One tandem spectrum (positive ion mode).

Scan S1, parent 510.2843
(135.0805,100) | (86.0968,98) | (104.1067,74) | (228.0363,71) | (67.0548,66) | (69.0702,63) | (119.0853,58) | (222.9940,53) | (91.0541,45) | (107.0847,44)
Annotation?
Fragments with one fitting formula: 135.0805 C9H11O+, 119.0853 C9H11+, 107.0847 C8H11+, 104.1067 C5H14NO+, 91.0541 C7H7+, 86.0968 C5H12N+, 69.0702 C5H9+, 67.0548 C5H7+. Commonly read as 104.1067 (choline), 91.0541 (benzyl or tropylium), though other structures fit. Eluted at 1.0 min.

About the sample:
Organism: Tunicata
Instrument: 6545 Q-TOF LC/MS
Preparation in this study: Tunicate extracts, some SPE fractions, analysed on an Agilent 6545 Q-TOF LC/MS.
Material: tunicate
Method: Agilent 6545 Q-TOF LC/MS
Project: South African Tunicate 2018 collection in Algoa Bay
